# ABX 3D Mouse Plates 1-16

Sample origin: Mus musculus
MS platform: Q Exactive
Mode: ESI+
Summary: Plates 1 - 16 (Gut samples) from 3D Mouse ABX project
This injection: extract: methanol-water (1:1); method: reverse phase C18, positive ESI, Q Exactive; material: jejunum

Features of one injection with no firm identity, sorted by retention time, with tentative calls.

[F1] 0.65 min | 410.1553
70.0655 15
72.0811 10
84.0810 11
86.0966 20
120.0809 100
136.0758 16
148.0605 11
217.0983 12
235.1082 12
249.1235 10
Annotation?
[M+H]+ of C18H23N3O8; a weak lead is Phe-Asp-Glu, NC(Cc1ccccc1)C(=O)NC(CC(=O)O)C(=O)NC(CCC(=O)O)C(=O)O or something close to it. Estimated probability 0.52.
Chance of each structure for C18H23N3O8 [M+H]+: Phe-Asp-Glu, NC(Cc1ccccc1)C(=O)NC(CC(=O)O)C(=O)NC(CCC(=O)O)C(=O)O 15%; not listed 85%
Fragment ions: 70.0655 C4H8N+; 72.0811 C4H10N+; 84.0810 C5H10N+; 86.0966 C5H12N+; 120.0809 C8H10N+; 136.0758 C8H10NO+; 148.0605 C5H10NO4+; 217.0983 C12H13N2O2+; 235.1082 C12H15N2O3+; 249.1235 C13H17N2O3+

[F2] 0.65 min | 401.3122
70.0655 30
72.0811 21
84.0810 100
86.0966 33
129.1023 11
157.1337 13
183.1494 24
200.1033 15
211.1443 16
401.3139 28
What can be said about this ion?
Ion formula probably C20H41N4O4+. Estimated probability 0.74.
Fragment ions: 70.0655 C4H8N+; 72.0811 C4H10N+; 84.0810 C5H10N+; 86.0966 C5H12N+; 157.1337 C8H17N2O+; 183.1494 C10H19N2O+; 200.1033 C8H14N3O3+; 211.1443 C11H19N2O2+; 401.3139 C20H41N4O4+ (precursor)

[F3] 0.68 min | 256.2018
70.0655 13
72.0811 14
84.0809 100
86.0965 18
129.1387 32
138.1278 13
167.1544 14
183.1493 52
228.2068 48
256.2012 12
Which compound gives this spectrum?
Ion formula probably C13H26N3O2+. Estimated probability 0.71.
Fragment ions: 70.0655 C4H8N+; 72.0811 C4H10N+; 84.0809 C5H10N+; 86.0965 C5H12N+; 129.1387 C7H17N2+; 138.1278 C9H16N+; 167.1544 C10H19N2+ loss of C3H7NO2; 183.1493 C10H19N2O+ loss of C3H7NO; 228.2068 C12H26N3O+ loss of CO; 256.2012 C13H26N3O2+ (precursor)

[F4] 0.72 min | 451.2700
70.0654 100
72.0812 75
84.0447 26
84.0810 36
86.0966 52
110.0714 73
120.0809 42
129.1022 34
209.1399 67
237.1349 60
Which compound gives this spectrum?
Fragments with one fitting formula: 120.0809 C8H10N+, 110.0714 C5H8N3+, 86.0966 C5H12N+, 84.0810 C5H10N+, 84.0447 C4H6NO+, 72.0812 C4H10N+, 70.0654 C4H8N+. Commonly read as 120.0809 (phenylalanine immonium), 110.0714 (histidine immonium), 86.0966 (leucine or isoleucine immonium), though other structures fit. Tentative formulas, best first: C26H35N4O3+ 0.39. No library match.

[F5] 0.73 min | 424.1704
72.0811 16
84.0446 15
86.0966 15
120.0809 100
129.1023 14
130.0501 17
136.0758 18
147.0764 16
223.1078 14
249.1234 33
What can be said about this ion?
[M+H]+ of C19H25N3O8; a weak lead is Phe-Glu-Glu, NC(Cc1ccccc1)C(=O)NC(CCC(=O)O)C(=O)NC(CCC(=O)O)C(=O)O or something close to it. Estimated probability 0.52.
Chance of each structure for C19H25N3O8 [M+H]+: Phe-Glu-Glu, NC(Cc1ccccc1)C(=O)NC(CCC(=O)O)C(=O)NC(CCC(=O)O)C(=O)O 39%; Glu-Phe-Glu, NC(CCC(=O)O)C(=O)NC(Cc1ccccc1)C(=O)NC(CCC(=O)O)C(=O)O 9%; not listed 52%
Fragment ions: 72.0811 C4H10N+; 84.0446 C4H6NO+; 86.0966 C5H12N+; 120.0809 C8H10N+; 130.0501 C5H8NO3+; 136.0758 C8H10NO+; 147.0764 C5H11N2O3+; 223.1078 C11H15N2O3+; 249.1234 C13H17N2O3+

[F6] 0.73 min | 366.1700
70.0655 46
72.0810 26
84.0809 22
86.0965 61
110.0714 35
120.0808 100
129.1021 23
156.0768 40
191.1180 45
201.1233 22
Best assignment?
Tentative formulas, best first: C14H28N3O6S+ 0.51. Top candidate: [M+H]+ of C14H27N3O6S. Under C14H28N3O6S+: peaks explained: 201.1233 C9H17N2O3+, 191.1180 C11H15N2O+, 156.0768 C6H10N3O2+, 120.0808 C8H10N+, 110.0714 C5H8N3+, 86.0965 C5H12N+, 84.0809 C5H10N+, 72.0810 C4H10N+, 70.0655 C4H8N+. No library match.

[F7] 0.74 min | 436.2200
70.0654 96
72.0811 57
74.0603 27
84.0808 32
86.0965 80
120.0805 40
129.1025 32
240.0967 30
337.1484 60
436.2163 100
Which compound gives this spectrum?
Fragments with one fitting formula: 120.0805 C8H10N+, 86.0965 C5H12N+, 84.0808 C5H10N+, 74.0603 C3H8NO+, 72.0811 C4H10N+, 70.0654 C4H8N+. Commonly read as 120.0805 (phenylalanine immonium), 86.0965 (leucine or isoleucine immonium), 84.0808 (lysine or pipecolate immonium), though other structures fit. No confident formula. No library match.

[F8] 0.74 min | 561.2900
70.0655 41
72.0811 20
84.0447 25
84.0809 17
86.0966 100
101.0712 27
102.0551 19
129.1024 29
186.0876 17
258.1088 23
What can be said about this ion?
Ion C23H41N6O10+, likely [M+H]+ of C23H40N6O10; structure open. This scan alone may not settle the call. Estimated probability 0.76.
Fragment ions: 70.0655 C4H8N+; 72.0811 C4H10N+; 84.0447 C4H6NO+; 84.0809 C5H10N+; 86.0966 C5H12N+; 101.0712 C4H9N2O+; 102.0551 C4H8NO2+; 186.0876 C7H12N3O3+; 258.1088 C10H16N3O5+

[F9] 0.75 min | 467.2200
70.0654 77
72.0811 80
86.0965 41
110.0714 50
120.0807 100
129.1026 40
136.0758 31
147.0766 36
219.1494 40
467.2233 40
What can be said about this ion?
Fragments with one fitting formula: 147.0766 C5H11N2O3+, 136.0758 C8H10NO+, 120.0807 C8H10N+, 110.0714 C5H8N3+, 86.0965 C5H12N+, 72.0811 C4H10N+, 70.0654 C4H8N+. Commonly read as 136.0758 (tyrosine immonium), 120.0807 (phenylalanine immonium), 110.0714 (histidine immonium), though other structures fit. No confident formula. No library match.

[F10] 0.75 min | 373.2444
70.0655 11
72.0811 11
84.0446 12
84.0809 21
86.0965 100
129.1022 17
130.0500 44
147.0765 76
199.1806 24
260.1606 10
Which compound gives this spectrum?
[M+H]+ of C17H32N4O5; a weak lead is Ile-Ile-Gln, CCC(C)C(N)C(=O)NC(C(=O)NC(CCC(N)=O)C(=O)O)C(C)CC or something close to it. Estimated probability 0.52.
Chance of each structure for C17H32N4O5 [M+H]+: Ile-Ile-Gln, CCC(C)C(N)C(=O)NC(C(=O)NC(CCC(N)=O)C(=O)O)C(C)CC 12%; Ile-Leu-Gln, CCC(C)C(N)C(=O)NC(CC(C)C)C(=O)NC(CCC(N)=O)C(=O)O 4%; Leu-Leu-Gln, CC(C)CC(N)C(=O)NC(CC(C)C)C(=O)NC(CCC(N)=O)C(=O)O 3%; not listed 81%
Fragment ions: 70.0655 C4H8N+; 72.0811 C4H10N+; 84.0446 C4H6NO+; 84.0809 C5H10N+; 86.0965 C5H12N+; 130.0500 C5H8NO3+; 147.0765 C5H11N2O3+; 199.1806 C11H23N2O+; 260.1606 C11H22N3O4+

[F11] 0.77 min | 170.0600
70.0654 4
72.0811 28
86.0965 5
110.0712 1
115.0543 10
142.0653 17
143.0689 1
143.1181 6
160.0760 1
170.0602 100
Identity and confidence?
Composition C11H8NO+; not identified further.

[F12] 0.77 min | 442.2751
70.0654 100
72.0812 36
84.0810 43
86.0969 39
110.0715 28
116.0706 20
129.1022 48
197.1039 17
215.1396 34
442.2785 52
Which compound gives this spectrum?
Ion C19H36N7O5+, likely [M+H]+ of C19H35N7O5; structure open. This scan alone may not settle the call. Estimated probability 0.87.
Fragment ions: 70.0654 C4H8N+; 72.0812 C4H10N+; 84.0810 C5H10N+; 86.0969 C5H12N+; 110.0715 C5H8N3+; 116.0706 C5H10NO2+; 197.1039 C8H13N4O2+; 215.1396 C10H19N2O3+; 442.2785 C19H36N7O5+ (precursor)

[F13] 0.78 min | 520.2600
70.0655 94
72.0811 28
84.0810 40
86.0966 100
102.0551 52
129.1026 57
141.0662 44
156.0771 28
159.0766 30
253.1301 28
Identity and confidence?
Ion C21H38N5O10+, likely [M+H]+ of C21H37N5O10; structure open. Estimated probability 0.88.
Chance of each structure for C21H37N5O10 [M+H]+: CC(C)CC(NC(=O)C(CCC(=O)O)NC(=O)C(NC(=O)CN)C(C)O)C(=O)NC(C(=O)O)C(C)O (in silico) 14%; not listed 86%
Fragment ions: 70.0655 C4H8N+; 72.0811 C4H10N+; 84.0810 C5H10N+; 86.0966 C5H12N+; 102.0551 C4H8NO2+; 141.0662 C6H9N2O2+; 156.0771 C6H10N3O2+; 159.0766 C6H11N2O3+; 253.1301 C11H17N4O3+

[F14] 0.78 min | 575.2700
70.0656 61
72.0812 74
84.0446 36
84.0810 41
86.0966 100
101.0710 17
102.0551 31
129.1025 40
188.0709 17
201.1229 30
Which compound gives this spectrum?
Ion formula probably C23H39N6O11+. This scan alone may not settle the call. Estimated probability 0.67.
Fragment ions: 70.0656 C4H8N+; 72.0812 C4H10N+; 84.0446 C4H6NO+; 84.0810 C5H10N+; 86.0966 C5H12N+; 101.0710 C4H9N2O+; 102.0551 C4H8NO2+; 188.0709 C11H10NO2+; 201.1229 C9H17N2O3+

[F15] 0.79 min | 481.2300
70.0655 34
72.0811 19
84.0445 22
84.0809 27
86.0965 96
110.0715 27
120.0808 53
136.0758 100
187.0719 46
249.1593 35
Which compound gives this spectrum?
Ion C22H33N4O8+, likely [M+H]+ of C22H32N4O8; structure open. Estimated probability 0.89.
Fragment ions: 70.0655 C4H8N+; 72.0811 C4H10N+; 84.0445 C4H6NO+; 84.0809 C5H10N+; 86.0965 C5H12N+; 110.0715 C5H8N3+; 120.0808 C8H10N+; 136.0758 C8H10NO+; 187.0719 C7H11N2O4+; 249.1593 C14H21N2O2+

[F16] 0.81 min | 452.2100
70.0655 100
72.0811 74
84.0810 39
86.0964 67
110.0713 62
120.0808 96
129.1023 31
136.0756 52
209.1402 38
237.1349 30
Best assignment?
Fragments with one fitting formula: 120.0808 C8H10N+, 110.0713 C5H8N3+, 86.0964 C5H12N+, 84.0810 C5H10N+, 72.0811 C4H10N+, 70.0655 C4H8N+. Commonly read as 120.0808 (phenylalanine immonium), 110.0713 (histidine immonium), 86.0964 (leucine or isoleucine immonium), though other structures fit. No confident formula. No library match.

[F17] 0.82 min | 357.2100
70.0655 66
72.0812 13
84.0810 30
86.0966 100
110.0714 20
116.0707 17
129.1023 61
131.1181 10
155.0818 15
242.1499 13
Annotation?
Fragments with one fitting formula: 155.0818 C7H11N2O2+, 131.1181 C6H15N2O+, 116.0707 C5H10NO2+, 110.0714 C5H8N3+, 86.0966 C5H12N+, 84.0810 C5H10N+, 72.0812 C4H10N+, 70.0655 C4H8N+. Commonly read as 110.0714 (histidine immonium), 86.0966 (leucine or isoleucine immonium), 84.0810 (lysine or pipecolate immonium), though other structures fit. No confident formula. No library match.

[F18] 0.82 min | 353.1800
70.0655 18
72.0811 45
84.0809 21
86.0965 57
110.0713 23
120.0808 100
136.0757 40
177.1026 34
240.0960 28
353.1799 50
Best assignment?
Ion C14H26N4NaO5+, likely [M+Na]+ of C14H26N4O5; structure open. Another ion of the same compound would help confirm this. Estimated probability 0.80.
Fragment ions: 70.0655 C4H8N+; 72.0811 C4H10N+; 84.0809 C5H10N+; 86.0965 C5H12N+; 110.0713 C5H8N3+; 120.0808 C8H10N+; 136.0757 C8H10NO+; 177.1026 C10H13N2O+; 240.0960 C8H15N3NaO4+; 353.1799 C14H26N4NaO5+ (precursor)

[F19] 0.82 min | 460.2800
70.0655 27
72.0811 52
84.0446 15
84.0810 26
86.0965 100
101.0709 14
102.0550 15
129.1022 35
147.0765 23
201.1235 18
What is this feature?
Fragments with one fitting formula: 147.0765 C5H11N2O3+, 102.0550 C4H8NO2+, 101.0709 C4H9N2O+, 86.0965 C5H12N+, 84.0810 C5H10N+, 84.0446 C4H6NO+, 72.0811 C4H10N+, 70.0655 C4H8N+. Commonly read as 86.0965 (leucine or isoleucine immonium), 84.0810 (lysine or pipecolate immonium), 70.0655 (proline immonium), though other structures fit. Tentative formulas, best first: C25H38N3O5+ 0.32. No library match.

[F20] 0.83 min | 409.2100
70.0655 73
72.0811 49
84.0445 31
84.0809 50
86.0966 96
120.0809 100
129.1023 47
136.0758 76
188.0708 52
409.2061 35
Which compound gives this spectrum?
Fragments with one fitting formula: 136.0758 C8H10NO+, 120.0809 C8H10N+, 86.0966 C5H12N+, 84.0809 C5H10N+, 84.0445 C4H6NO+, 72.0811 C4H10N+, 70.0655 C4H8N+. Commonly read as 136.0758 (tyrosine immonium), 120.0809 (phenylalanine immonium), 86.0966 (leucine or isoleucine immonium), though other structures fit. No confident formula. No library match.

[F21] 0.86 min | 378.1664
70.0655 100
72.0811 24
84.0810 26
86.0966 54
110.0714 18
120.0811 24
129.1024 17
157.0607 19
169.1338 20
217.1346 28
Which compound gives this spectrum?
[M+H]+ of C18H23N3O6; a weak lead is Pro-Phe-Asp, O=C(O)CC(NC(=O)C(Cc1ccccc1)NC(=O)C1CCCN1)C(=O)O or something close to it. Estimated probability 0.67.
Chance of each structure for C18H23N3O6 [M+H]+: Pro-Phe-Asp, O=C(O)CC(NC(=O)C(Cc1ccccc1)NC(=O)C1CCCN1)C(=O)O 67%; not listed 33%
Fragment ions: 70.0655 C4H8N+; 72.0811 C4H10N+; 84.0810 C5H10N+; 86.0966 C5H12N+; 110.0714 C5H8N3+; 120.0811 C8H10N+; 157.0607 C6H9N2O3+; 169.1338 C9H17N2O+; 217.1346 C13H17N2O+

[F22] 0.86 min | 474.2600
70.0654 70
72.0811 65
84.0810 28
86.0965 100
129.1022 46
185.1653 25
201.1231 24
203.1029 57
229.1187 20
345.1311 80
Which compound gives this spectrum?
Fragments with one fitting formula: 86.0965 C5H12N+, 84.0810 C5H10N+, 72.0811 C4H10N+, 70.0654 C4H8N+. Commonly read as 86.0965 (leucine or isoleucine immonium), 84.0810 (lysine or pipecolate immonium), 70.0654 (proline immonium), though other structures fit. Tentative formulas, best first: C25H36N3O6+ 0.26. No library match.

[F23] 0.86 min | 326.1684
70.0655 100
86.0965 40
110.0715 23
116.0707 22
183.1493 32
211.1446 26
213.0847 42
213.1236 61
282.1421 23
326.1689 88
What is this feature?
Ion C13H25N3NaO5+, likely [M+Na]+ of C13H25N3O5; structure open. Estimated probability 0.72.
Fragment ions: 70.0655 C4H8N+; 86.0965 C5H12N+; 110.0715 C5H8N3+; 116.0707 C5H10NO2+; 183.1493 C10H19N2O+; 211.1446 C11H19N2O2+; 213.0847 C7H14N2NaO4+; 213.1236 C10H17N2O3+; 282.1421 C11H21N3NaO4+ loss of C2H4O; 326.1689 C13H25N3NaO5+ (precursor)

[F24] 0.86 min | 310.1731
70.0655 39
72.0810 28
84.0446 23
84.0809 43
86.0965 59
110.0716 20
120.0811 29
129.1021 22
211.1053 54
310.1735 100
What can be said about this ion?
Ion C13H25N3NaO4+, likely [M+Na]+ of C13H25N3O4; structure open. Estimated probability 0.90.
Chance of each structure for C13H25N3O4 [M+Na]+: Gly-Ile-Val, CCC(C)C(NC(=O)CN)C(=O)NC(C(=O)O)C(C)C 13%; Gly-Leu-Val, CC(C)CC(NC(=O)CN)C(=O)NC(C(=O)O)C(C)C 4%; Ile-Gly-Val, CCC(C)C(N)C(=O)NCC(=O)NC(C(=O)O)C(C)C 3%; not listed 80%
Fragment ions: 70.0655 C4H8N+; 72.0810 C4H10N+; 84.0446 C4H6NO+; 84.0809 C5H10N+; 86.0965 C5H12N+; 110.0716 C5H8N3+; 120.0811 C8H10N+; 211.1053 C8H16N2NaO3+ loss of C5H9NO; 310.1735 C13H25N3NaO4+ (precursor)

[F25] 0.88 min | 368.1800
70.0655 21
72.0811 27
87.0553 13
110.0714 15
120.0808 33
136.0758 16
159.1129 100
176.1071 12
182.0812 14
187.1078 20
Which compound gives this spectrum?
Ion C15H27N3NaO6+, likely [M+Na]+ of C15H27N3O6; structure open. Another ion of the same compound would help confirm this. Estimated probability 0.87.
Fragment ions: 70.0655 C4H8N+; 72.0811 C4H10N+; 87.0553 C3H7N2O+; 110.0714 C5H8N3+; 120.0808 C8H10N+; 136.0758 C8H10NO+; 159.1129 C7H15N2O2+; 176.1071 C11H14NO+; 182.0812 C9H12NO3+; 187.1078 C8H15N2O3+

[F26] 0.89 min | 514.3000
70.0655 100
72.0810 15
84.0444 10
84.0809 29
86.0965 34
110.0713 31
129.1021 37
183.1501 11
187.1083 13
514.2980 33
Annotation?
Fragments with one fitting formula: 110.0713 C5H8N3+, 86.0965 C5H12N+, 84.0809 C5H10N+, 84.0444 C4H6NO+, 72.0810 C4H10N+, 70.0655 C4H8N+. Commonly read as 110.0713 (histidine immonium), 86.0965 (leucine or isoleucine immonium), 84.0809 (lysine or pipecolate immonium), though other structures fit. No confident formula. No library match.

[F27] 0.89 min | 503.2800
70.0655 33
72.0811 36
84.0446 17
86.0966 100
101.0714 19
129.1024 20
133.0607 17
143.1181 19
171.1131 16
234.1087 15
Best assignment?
Ion formula probably C21H39N6O8+. Another ion of the same compound would help confirm this. Estimated probability 0.87.
Fragment ions: 70.0655 C4H8N+; 72.0811 C4H10N+; 84.0446 C4H6NO+; 86.0966 C5H12N+; 101.0714 C4H9N2O+; 133.0607 C4H9N2O3+; 143.1181 C7H15N2O+; 171.1131 C8H15N2O2+; 234.1087 C8H16N3O5+

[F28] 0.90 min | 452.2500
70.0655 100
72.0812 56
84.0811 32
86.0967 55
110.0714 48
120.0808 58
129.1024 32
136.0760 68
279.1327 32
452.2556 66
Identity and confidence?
Fragments with one fitting formula: 136.0760 C8H10NO+, 120.0808 C8H10N+, 110.0714 C5H8N3+, 86.0967 C5H12N+, 84.0811 C5H10N+, 72.0812 C4H10N+, 70.0655 C4H8N+. Commonly read as 136.0760 (tyrosine immonium), 120.0808 (phenylalanine immonium), 110.0714 (histidine immonium), though other structures fit. Tentative formulas, best first: C21H34N5O6+ 0.15. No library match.

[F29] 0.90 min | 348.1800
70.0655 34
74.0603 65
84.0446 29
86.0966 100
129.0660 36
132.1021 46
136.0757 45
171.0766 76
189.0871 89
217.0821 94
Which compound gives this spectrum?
Fragments with one fitting formula: 171.0766 C7H11N2O3+, 136.0757 C8H10NO+, 132.1021 C6H14NO2+, 129.0660 C5H9N2O2+, 86.0966 C5H12N+, 84.0446 C4H6NO+, 74.0603 C3H8NO+, 70.0655 C4H8N+. Commonly read as 136.0757 (tyrosine immonium), 86.0966 (leucine or isoleucine immonium), 84.0446 (glutamate or glutamine fragment), though other structures fit. No confident formula. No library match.

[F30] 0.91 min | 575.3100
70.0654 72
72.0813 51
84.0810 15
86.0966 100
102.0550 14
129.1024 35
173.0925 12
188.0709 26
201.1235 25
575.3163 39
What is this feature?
Fragments with one fitting formula: 173.0925 C7H13N2O3+, 102.0550 C4H8NO2+, 86.0966 C5H12N+, 84.0810 C5H10N+, 72.0813 C4H10N+, 70.0654 C4H8N+. Commonly read as 86.0966 (leucine or isoleucine immonium), 84.0810 (lysine or pipecolate immonium), 70.0654 (proline immonium), though other structures fit. No confident formula. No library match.

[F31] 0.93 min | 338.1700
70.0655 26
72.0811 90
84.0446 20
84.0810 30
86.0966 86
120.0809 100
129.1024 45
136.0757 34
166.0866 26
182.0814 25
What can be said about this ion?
[M+H]+ of C16H23N3O5; a weak lead is Val-Gly-Tyr, CC(C)C(N)C(=O)NCC(=O)NC(Cc1ccc(O)cc1)C(=O)O or something close to it. Estimated probability 0.52.
Chance of each structure for C16H23N3O5 [M+H]+: Val-Gly-Tyr, CC(C)C(N)C(=O)NCC(=O)NC(Cc1ccc(O)cc1)C(=O)O 34%; Gly-Val-Tyr, CC(C)C(NC(=O)CN)C(=O)NC(Cc1ccc(O)cc1)C(=O)O 8%; not listed 58%
Fragment ions: 70.0655 C4H8N+; 72.0811 C4H10N+; 84.0446 C4H6NO+; 84.0810 C5H10N+; 86.0966 C5H12N+; 120.0809 C8H10N+; 136.0757 C8H10NO+; 166.0866 C9H12NO2+; 182.0814 C9H12NO3+

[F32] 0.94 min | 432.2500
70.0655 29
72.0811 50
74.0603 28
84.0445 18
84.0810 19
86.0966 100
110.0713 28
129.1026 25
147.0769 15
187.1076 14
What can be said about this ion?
Fragments with one fitting formula: 147.0769 C5H11N2O3+, 110.0713 C5H8N3+, 86.0966 C5H12N+, 84.0810 C5H10N+, 84.0445 C4H6NO+, 74.0603 C3H8NO+, 72.0811 C4H10N+, 70.0655 C4H8N+. Commonly read as 110.0713 (histidine immonium), 86.0966 (leucine or isoleucine immonium), 84.0810 (lysine or pipecolate immonium), though other structures fit. Tentative formulas, best first: C23H34N3O5+ 0.16. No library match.

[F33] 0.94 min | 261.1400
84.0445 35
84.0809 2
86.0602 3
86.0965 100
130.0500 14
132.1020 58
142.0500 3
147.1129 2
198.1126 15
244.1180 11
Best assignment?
Fragments with one fitting formula: 132.1020 C6H14NO2+, 86.0965 C5H12N+, 84.0445 C4H6NO+. Commonly read as 86.0965 (leucine or isoleucine immonium), 84.0445 (glutamate or glutamine fragment), though other structures fit. No confident formula. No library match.

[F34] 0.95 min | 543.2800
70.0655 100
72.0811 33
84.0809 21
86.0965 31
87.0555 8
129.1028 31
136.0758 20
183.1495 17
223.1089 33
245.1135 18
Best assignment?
Fragments with one fitting formula: 136.0758 C8H10NO+, 87.0555 C3H7N2O+, 86.0965 C5H12N+, 84.0809 C5H10N+, 72.0811 C4H10N+, 70.0655 C4H8N+. Commonly read as 136.0758 (tyrosine immonium), 86.0965 (leucine or isoleucine immonium), 84.0809 (lysine or pipecolate immonium), though other structures fit. No confident formula. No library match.
